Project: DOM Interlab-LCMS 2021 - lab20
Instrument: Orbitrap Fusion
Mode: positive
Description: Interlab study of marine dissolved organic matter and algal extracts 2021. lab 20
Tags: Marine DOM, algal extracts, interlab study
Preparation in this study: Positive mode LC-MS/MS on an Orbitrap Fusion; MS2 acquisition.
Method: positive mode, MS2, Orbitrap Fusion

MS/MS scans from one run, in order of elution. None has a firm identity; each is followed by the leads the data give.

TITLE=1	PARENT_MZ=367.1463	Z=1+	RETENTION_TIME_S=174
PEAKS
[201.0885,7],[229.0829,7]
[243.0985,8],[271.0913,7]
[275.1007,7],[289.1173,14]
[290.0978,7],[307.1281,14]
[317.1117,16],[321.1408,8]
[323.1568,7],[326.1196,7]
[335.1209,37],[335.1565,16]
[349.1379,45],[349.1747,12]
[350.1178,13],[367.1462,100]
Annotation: Ion formula probably C17H23N2O7+. This scan alone may not settle the call.

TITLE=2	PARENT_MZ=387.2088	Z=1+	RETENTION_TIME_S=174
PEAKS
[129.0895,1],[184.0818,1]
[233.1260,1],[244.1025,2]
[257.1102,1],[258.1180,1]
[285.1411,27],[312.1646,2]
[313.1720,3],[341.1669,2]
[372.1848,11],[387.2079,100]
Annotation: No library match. Candidate ion formulas, none certain: C18H31N2O7+ 0.76. The first would be C18H30N2O7 as [M+H]+. If C18H31N2O7+: fragment formulas: 341.1669 C16H25N2O6+, 313.1720 C15H25N2O5+, 285.1411 C13H21N2O5+.

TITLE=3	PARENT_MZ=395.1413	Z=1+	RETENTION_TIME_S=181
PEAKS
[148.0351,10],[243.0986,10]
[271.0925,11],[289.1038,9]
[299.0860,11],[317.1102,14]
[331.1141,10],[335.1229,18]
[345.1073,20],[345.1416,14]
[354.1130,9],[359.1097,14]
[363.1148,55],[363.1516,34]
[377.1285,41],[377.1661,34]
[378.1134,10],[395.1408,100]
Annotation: Ion formula probably C18H23N2O8+.

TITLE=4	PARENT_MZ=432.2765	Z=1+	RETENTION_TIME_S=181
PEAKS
[133.0844,26] C6H13O3+ (piece *CCOCCOCCO),[175.0944,2]
[177.1100,36] C8H17O4+ (piece *CCOCCOCCOCCO),[195.1203,2]
[221.1357,8] C10H21O5+ (piece *CCOCCOCCOCCOCCO),[239.1461,3]
[265.1611,2],[283.1717,5] C12H27O7+ (piece *OCCOCCOCCOCCOCCOCCO)
[309.1870,2],[327.1975,7] C14H31O8+ (piece *OCCOCCOCCOCCOCCOCCOCCO)
[371.2233,7] C16H35O9+ (piece *OCCOCCOCCOCCOCCOCCOCCOCCO),[397.2390,1]
[415.2491,100] C18H39O10+ (loss of NH3),[432.2756,8] precursor
Annotation: [M+NH4]+ of C18H38O10, probably Nonaethylene glycol, OCCOCCOCCOCCOCCOCCOCCOCCOCCO. Class: Organooxygen compounds.
Structure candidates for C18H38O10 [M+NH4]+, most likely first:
Nonaethylene glycol, OCCOCCOCCOCCOCCOCCOCCOCCOCCO, p=84%
not listed, p=16%

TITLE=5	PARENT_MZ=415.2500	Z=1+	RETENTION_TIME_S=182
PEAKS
[130.0848,3],[131.0689,3]
[133.0844,100] C6H13O3+ (piece *CCOCCOCCO),[148.0346,3]
[175.0946,2],[177.1100,39] C8H17O4+ (piece *CCOCCOCCOCCO)
[201.1207,5],[221.1357,6] C10H21O5+ (piece *CCOCCOCCOCCOCCO)
[239.1463,3],[283.1718,4] C12H27O7+ (piece *OCCOCCOCCOCCOCCOCCO)
[291.1193,2],[319.1139,2]
[327.1968,4] C14H31O8+ (piece *OCCOCCOCCOCCOCCOCCOCCO),[337.0874,2]
[371.2240,5] C16H35O9+ (loss of C2H4O),[379.1352,2]
[380.1344,3],[415.2491,27] precursor
Annotation: [M+H]+ of C18H38O10, probably Nonaethylene glycol, OCCOCCOCCOCCOCCOCCOCCOCCOCCO.
Structure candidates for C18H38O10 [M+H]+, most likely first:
Nonaethylene glycol, OCCOCCOCCOCCOCCOCCOCCOCCOCCO, p=83%
not listed, p=17%

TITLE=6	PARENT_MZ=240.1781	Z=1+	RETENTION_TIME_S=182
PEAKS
[133.0844,14],[134.0583,5]
[138.0896,5],[147.0998,100] C7H15O3+ (loss of C3H11NO2)
[152.0687,5],[162.0896,7]
[166.0844,8],[166.1570,6]
[171.0381,5],[180.0634,17]
[180.0997,13],[190.0838,6]
[208.0578,14],[208.0945,11]
[222.1097,10],[222.1206,5]
[222.1460,9],[223.1513,81] C10H23O5+ (loss of NH3)
Annotation: [M+NH4]+ of C10H22O5; a weak lead is Tetraglyme, COCCOCCOCCOCCOC or something close to it.
Structure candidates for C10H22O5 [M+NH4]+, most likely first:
Tetraglyme, COCCOCCOCCOCCOC, p=13%
not listed, p=87%

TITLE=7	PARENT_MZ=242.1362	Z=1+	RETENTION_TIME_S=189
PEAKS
[122.0587,4] C7H8NO+ (loss of C5H12O3),[122.0950,100] C8H12N+ (loss of C4H8O4)
[136.0741,4],[140.0691,6] C7H10NO2+ (loss of C5H10O2)
[150.0532,8],[150.0895,10] C9H12NO+ (loss of C3H8O3)
[154.0844,4] C8H12NO2+ (loss of C4H8O2),[164.0687,4] C9H10NO2+ (loss of C3H10O2)
[168.0638,8] C8H10NO3+ (loss of C4H10O),[168.0999,8] C9H14NO2+ (loss of C3H6O2)
[182.0789,12] C9H12NO3+ (loss of C3H8O),[182.1153,84] C10H16NO2+ (loss of C2H4O2)
[198.1253,12],[210.0734,14]
[210.1100,6] C11H16NO3+ (loss of CH4O),[224.1043,5]
[224.1619,5],[242.1358,71] precursor
Annotation: [M+H]+ of C12H19NO4; best candidate, uncertain: C=C(C)C1CNC(C(=O)OC)C1CC(=O)OC. Class: Carboxylic acids and derivatives.
Structure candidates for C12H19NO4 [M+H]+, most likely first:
C=C(C)C1CNC(C(=O)OC)C1CC(=O)OC, p=58%
not listed, p=42%

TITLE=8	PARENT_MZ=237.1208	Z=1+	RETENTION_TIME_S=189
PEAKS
[120.0794,100] C8H10N+ (loss of C4H7NO3),[121.0634,4]
[131.0477,1],[163.0735,4]
[177.1002,22] C10H13N2O+ (loss of C2H4O2),[180.0998,49] C10H14NO2+ (loss of C2H3NO)
[205.0946,3],[205.1033,1]
[205.1306,1],[219.1103,1]
[237.1208,4] precursor
Annotation: Likely methyl (2S)-2-[(2-aminoacetyl)amino]-3-phenylpropanoate, COC(=O)C(Cc1ccccc1)NC(=O)CN or a close isomer (C12H16N2O3, [M+H]+). Class: Carboxylic acids and derivatives.
Structure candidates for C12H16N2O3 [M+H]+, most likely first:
methyl (2S)-2-[(2-aminoacetyl)amino]-3-phenylpropanoate, COC(=O)C(Cc1ccccc1)NC(=O)CN, p=75%
not listed, p=25%
